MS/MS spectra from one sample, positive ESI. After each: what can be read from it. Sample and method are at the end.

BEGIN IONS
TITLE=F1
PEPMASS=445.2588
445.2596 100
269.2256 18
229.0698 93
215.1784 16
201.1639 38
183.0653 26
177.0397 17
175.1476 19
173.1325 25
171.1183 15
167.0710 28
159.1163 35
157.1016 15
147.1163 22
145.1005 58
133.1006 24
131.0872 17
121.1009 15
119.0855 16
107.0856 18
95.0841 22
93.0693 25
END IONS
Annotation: Best ion formula, uncertain: C26H37O6+. Estimated probability 0.52. It comes off at 7.6 min.
Peak formulas, by exact mass: 445.2596 = C26H37O6+ precursor | 269.2256 = C20H29+ | 229.0698 = C10H13O6+ | 215.1784 = C16H23+ | 201.1639 = C15H21+ | 183.0653 = C9H11O4+ | 177.0397 = C6H9O6+ | 175.1476 = C13H19+ | 173.1325 = C13H17+ | 167.0710 = C9H11O3+ | 159.1163 = C12H15+ | 157.1016 = C12H13+ | 147.1163 = C11H15+ | 145.1005 = C11H13+ | 133.1006 = C10H13+ | 121.1009 = C9H13+ | 119.0855 = C9H11+ | 107.0856 = C8H11+ | 93.0693 = C7H9+

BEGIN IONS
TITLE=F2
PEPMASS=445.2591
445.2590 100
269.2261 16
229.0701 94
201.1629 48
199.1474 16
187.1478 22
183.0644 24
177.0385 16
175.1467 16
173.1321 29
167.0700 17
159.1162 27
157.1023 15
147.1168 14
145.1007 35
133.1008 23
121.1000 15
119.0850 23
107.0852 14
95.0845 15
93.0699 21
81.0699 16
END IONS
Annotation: Best ion formula, uncertain: C26H37O6+. Estimated probability 0.52. It comes off at 7.7 min.
Peak formulas, by exact mass: 445.2590 = C26H37O6+ precursor | 269.2261 = C20H29+ | 229.0701 = C10H13O6+ | 201.1629 = C15H21+ | 199.1474 = C15H19+ | 187.1478 = C14H19+ | 183.0644 = C9H11O4+ | 177.0385 = C6H9O6+ | 173.1321 = C13H17+ | 167.0700 = C9H11O3+ | 159.1162 = C12H15+ | 147.1168 = C11H15+ | 145.1007 = C11H13+ | 133.1008 = C10H13+ | 121.1000 = C9H13+ | 119.0850 = C9H11+ | 107.0852 = C8H11+ | 95.0845 = C7H11+ | 93.0699 = C7H9+ | 81.0699 = C6H9+

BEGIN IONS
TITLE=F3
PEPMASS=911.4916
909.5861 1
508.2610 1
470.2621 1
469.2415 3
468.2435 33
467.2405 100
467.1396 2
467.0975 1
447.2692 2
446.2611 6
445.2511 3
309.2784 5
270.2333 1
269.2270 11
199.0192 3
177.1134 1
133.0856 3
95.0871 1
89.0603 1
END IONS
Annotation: Best ion formula, uncertain: C52H72NaO12+. Estimated probability 0.70. It comes off at 7.7 min.
Peak formulas, by exact mass: 309.2784 = C20H37O2+ | 269.2270 = C20H29+

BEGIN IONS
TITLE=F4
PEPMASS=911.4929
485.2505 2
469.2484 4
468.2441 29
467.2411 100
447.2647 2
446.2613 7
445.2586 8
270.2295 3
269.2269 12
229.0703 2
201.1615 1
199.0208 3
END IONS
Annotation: Best ion formula, uncertain: C52H72NaO12+. Estimated probability 0.70. It comes off at 7.7 min.
Peak formulas, by exact mass: 445.2586 = C26H37O6+ | 269.2269 = C20H29+

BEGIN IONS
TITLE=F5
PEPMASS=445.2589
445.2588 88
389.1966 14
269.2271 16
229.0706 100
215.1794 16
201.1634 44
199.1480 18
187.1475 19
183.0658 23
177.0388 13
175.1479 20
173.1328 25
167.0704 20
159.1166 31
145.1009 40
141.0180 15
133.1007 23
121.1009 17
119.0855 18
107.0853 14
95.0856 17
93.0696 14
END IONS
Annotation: Best ion formula, uncertain: C26H37O6+. Estimated probability 0.52. It comes off at 7.7 min.
Peak formulas, by exact mass: 445.2588 = C26H37O6+ precursor | 389.1966 = C22H29O6+ | 229.0706 = C10H13O6+ | 215.1794 = C16H23+ | 201.1634 = C15H21+ | 199.1480 = C15H19+ | 187.1475 = C14H19+ | 183.0658 = C9H11O4+ | 177.0388 = C6H9O6+ | 175.1479 = C13H19+ | 173.1328 = C13H17+ | 167.0704 = C9H11O3+ | 159.1166 = C12H15+ | 145.1009 = C11H13+ | 141.0180 = C6H5O4+ | 133.1007 = C10H13+ | 121.1009 = C9H13+ | 119.0855 = C9H11+ | 107.0853 = C8H11+ | 95.0856 = C7H11+ | 93.0696 = C7H9+

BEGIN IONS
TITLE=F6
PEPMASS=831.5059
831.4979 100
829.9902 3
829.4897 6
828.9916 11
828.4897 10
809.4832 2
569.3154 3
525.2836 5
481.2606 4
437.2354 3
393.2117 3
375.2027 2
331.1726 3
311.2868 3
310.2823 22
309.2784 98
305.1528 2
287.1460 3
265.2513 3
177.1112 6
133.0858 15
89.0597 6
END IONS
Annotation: By mass alone: 133.0858 C6H13O3+, 89.0597 C4H9O2+. It comes off at 8.2 min.

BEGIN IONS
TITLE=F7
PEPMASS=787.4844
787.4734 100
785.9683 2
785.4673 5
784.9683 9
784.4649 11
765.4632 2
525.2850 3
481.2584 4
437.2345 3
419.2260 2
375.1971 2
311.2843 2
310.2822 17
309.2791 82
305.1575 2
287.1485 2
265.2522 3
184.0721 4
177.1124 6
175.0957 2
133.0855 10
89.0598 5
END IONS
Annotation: By mass alone: 133.0855 C6H13O3+, 89.0598 C4H9O2+. It comes off at 8.2 min.

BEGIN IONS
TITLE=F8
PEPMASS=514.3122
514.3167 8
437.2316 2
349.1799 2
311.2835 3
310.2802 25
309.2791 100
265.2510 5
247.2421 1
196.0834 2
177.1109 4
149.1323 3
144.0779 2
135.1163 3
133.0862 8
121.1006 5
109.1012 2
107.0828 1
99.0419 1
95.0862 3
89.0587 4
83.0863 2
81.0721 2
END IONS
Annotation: Formula candidates: C25H44N3O8+ (69% of fragment height). By mass alone: 133.0862 C6H13O3+. It comes off at 8.8 min.

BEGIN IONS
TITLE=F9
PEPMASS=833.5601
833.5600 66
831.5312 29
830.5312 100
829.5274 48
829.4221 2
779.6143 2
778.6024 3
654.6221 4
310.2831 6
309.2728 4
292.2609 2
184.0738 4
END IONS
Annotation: Composition C42H82NaO14+; not identified further. This ion alone may not settle the call. It comes off at 8.9 min.

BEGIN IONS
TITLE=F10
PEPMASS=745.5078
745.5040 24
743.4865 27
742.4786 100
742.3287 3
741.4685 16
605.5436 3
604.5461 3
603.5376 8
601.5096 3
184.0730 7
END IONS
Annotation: Composition C38H74NaO12+; not identified further. This ion alone may not settle the call. It comes off at 9.0 min.

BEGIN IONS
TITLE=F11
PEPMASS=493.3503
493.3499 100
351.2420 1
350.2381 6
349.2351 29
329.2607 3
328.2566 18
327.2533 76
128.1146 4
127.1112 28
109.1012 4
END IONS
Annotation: Best ion formula, uncertain: C27H50NaO6+. It comes off at 10.3 min.
Peak formulas, by exact mass: 493.3499 = C27H50NaO6+ precursor | 349.2351 = C19H34NaO4+ | 327.2533 = C19H35O4+ | 127.1112 = C8H15O+ | 109.1012 = C8H13+

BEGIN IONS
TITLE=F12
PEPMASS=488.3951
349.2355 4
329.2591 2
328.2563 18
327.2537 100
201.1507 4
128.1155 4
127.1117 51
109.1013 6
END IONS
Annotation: Best ion formula, uncertain: C27H54NO6+. It comes off at 10.3 min.
Peak formulas, by exact mass: 327.2537 = C19H35O4+ | 127.1117 = C8H15O+ | 109.1013 = C8H13+

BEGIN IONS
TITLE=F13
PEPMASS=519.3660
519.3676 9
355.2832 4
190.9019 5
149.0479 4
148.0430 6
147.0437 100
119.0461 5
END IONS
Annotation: Likely formula C29H52O6 ([M+Na]+, ion C29H52NaO6+). A better scan would help confirm this. Estimated probability 0.84. It comes off at 10.5 min.
Peak formulas, by exact mass: 519.3676 = C29H52NaO6+ precursor | 147.0437 = C9H7O2+ | 119.0461 = C6H8NaO+

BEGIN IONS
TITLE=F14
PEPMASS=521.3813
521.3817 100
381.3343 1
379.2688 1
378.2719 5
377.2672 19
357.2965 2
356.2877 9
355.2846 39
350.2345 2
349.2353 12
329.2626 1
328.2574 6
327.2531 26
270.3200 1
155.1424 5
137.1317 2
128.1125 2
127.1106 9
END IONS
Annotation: Best ion formula, uncertain: C29H54NaO6+. It comes off at 10.7 min.
Peak formulas, by exact mass: 521.3817 = C29H54NaO6+ precursor | 355.2846 = C21H39O4+ | 349.2353 = C19H34NaO4+ | 327.2531 = C19H35O4+ | 155.1424 = C10H19O+ | 137.1317 = C10H17+ | 127.1106 = C8H15O+

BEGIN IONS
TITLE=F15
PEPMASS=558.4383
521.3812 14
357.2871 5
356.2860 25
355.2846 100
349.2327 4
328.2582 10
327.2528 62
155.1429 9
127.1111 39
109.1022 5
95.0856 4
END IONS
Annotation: Likely formula C31H56O7 ([M+NH4]+, ion C31H60NO7+). Class: Glycerolipids. Estimated probability 0.97. It comes off at 10.8 min.
Peak formulas, by exact mass: 355.2846 = C21H39O4+ | 327.2528 = C19H35O4+ | 155.1429 = C10H19O+ | 127.1111 = C8H15O+

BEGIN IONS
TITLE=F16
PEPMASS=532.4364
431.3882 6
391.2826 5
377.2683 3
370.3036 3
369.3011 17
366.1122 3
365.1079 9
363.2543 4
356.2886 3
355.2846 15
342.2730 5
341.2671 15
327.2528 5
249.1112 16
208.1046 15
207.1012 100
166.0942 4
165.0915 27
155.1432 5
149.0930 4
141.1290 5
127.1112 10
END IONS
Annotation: Likely formula C33H54O4 ([M+NH4]+, ion C33H58NO4+). Estimated probability 0.89. It comes off at 11.0 min.
Possible structures for C33H54O4 [M+NH4]+ (probability): C=C(CCCC(C)CCCC(C)CCCC(C)C)CCc1c(C)c(OC(C)=O)c(C)c(C)c1OC(C)=O (in silico) (0.11) | CCCCCCCCCCCCCCCCC(C)=CCc1c(C)c(OC(C)=O)c(C)c(C)c1OC(C)=O (0.06) | other (0.83)
Peak formulas, by exact mass: 431.3882 = C29H51O2+ | 391.2826 = C24H39O4+ | 369.3011 = C25H39NO+• | 355.2846 = C21H39O4+ | 341.2671 = C20H37O4+ | 327.2528 = C19H35O4+ | 249.1112 = C14H17O4+ | 207.1012 = C12H15O3+ | 165.0915 = C10H13O2+ | 155.1432 = C10H19O+ | 127.1112 = C8H15O+

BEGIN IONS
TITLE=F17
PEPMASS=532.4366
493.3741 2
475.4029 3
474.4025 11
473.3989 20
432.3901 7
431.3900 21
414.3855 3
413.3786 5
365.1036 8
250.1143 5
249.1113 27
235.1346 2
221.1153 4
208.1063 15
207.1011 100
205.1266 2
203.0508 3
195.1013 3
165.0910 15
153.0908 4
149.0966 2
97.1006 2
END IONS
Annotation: [M+NH4]+ of C33H54O4; a weak lead is CC(=O)Oc1c(C)c(C)c(OC(C)=O)c(CC=C(C)CCCC(C)CCCC(C)CCCC(C)C)c1C or something close to it. Estimated probability 0.56. It comes off at 11.1 min.
Possible structures for C33H54O4 [M+NH4]+ (probability): CC(=O)Oc1c(C)c(C)c(OC(C)=O)c(CC=C(C)CCCC(C)CCCC(C)CCCC(C)C)c1C (0.56) | CCCCCCCCCCCCCCCCC(C)=CCc1c(C)c(OC(C)=O)c(C)c(C)c1OC(C)=O (0.08) | other (0.36)
Peak formulas, by exact mass: 473.3989 = C31H53O3+ | 413.3786 = C29H49O+ | 249.1113 = C14H17O4+ | 207.1011 = C12H15O3+ | 165.0910 = C10H13O2+

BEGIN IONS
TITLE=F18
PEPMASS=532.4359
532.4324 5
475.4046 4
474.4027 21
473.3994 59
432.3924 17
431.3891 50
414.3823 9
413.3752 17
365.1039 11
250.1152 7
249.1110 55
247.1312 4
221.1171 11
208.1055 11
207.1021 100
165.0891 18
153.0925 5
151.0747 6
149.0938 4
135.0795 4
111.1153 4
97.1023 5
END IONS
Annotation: [M+NH4]+ of C33H54O4; a weak lead is CC(=O)Oc1c(C)c(C)c(OC(C)=O)c(CC=C(C)CCCC(C)CCCC(C)CCCC(C)C)c1C or something close to it. Estimated probability 0.57. It comes off at 11.1 min.
Possible structures for C33H54O4 [M+NH4]+ (probability): CC(=O)Oc1c(C)c(C)c(OC(C)=O)c(CC=C(C)CCCC(C)CCCC(C)CCCC(C)C)c1C (0.57) | CCCCCCCCCCCCCCCCC(C)=CCc1c(C)c(OC(C)=O)c(C)c(C)c1OC(C)=O (0.08) | other (0.35)
Peak formulas, by exact mass: 532.4324 = C33H58NO4+ precursor | 473.3994 = C31H53O3+ | 431.3891 = C29H51O2+ | 249.1110 = C14H17O4+ | 221.1171 = C13H17O3+ | 207.1021 = C12H15O3+ | 151.0747 = C9H11O2+ | 135.0795 = C9H11O+

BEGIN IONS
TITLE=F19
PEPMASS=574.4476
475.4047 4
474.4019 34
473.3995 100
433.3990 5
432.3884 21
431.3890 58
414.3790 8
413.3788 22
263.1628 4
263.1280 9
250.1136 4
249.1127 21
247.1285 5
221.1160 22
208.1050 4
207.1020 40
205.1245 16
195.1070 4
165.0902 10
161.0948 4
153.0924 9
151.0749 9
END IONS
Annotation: Likely formula C35H56O5 ([M+NH4]+, ion C35H60NO5+). A better scan would help confirm this. Estimated probability 0.91. It comes off at 11.1 min.
Peak formulas, by exact mass: 473.3995 = C31H53O3+ | 431.3890 = C29H51O2+ | 413.3788 = C29H49O+ | 263.1280 = C15H19O4+ | 249.1127 = C14H17O4+ | 221.1160 = C13H17O3+ | 207.1020 = C12H15O3+ | 165.0902 = C10H13O2+ | 161.0948 = C11H13O+ | 151.0749 = C9H11O2+

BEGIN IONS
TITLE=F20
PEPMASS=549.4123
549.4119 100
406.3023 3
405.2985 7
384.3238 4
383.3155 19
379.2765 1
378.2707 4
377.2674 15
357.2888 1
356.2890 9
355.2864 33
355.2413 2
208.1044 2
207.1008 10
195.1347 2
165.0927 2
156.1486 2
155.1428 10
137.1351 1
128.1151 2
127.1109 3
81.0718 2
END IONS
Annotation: Composition C31H58NaO6+; not identified further. A better scan would help confirm this. It comes off at 11.1 min.

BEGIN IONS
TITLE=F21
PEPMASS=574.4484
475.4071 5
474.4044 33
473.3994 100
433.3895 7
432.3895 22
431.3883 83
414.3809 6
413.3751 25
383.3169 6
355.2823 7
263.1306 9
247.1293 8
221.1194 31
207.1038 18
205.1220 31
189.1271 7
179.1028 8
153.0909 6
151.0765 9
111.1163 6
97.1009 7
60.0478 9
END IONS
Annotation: By mass alone: 111.1163 C8H15+, 97.1009 C7H13+. It comes off at 11.2 min.

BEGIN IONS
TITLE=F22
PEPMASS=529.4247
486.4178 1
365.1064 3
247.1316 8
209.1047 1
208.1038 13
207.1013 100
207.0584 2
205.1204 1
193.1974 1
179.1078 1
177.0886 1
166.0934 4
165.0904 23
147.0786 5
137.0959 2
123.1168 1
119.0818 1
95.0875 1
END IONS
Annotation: Best ion formula, uncertain: C34H57O4+. Estimated probability 0.89. It comes off at 11.3 min.
Peak formulas, by exact mass: 247.1316 = C15H19O3+ | 207.1013 = C12H15O3+ | 165.0904 = C10H13O2+

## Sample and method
Source given for the study: food metagenome
Acquired on: maXis
Study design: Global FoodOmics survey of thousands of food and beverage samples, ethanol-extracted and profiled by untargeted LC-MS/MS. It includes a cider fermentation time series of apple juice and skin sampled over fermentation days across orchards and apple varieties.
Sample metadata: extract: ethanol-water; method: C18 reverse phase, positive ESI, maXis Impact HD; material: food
Data set: GFOP - Food - Plate1-26;28
Keywords: Food, Global FoodOmics, GFOP, Beverage
Accession: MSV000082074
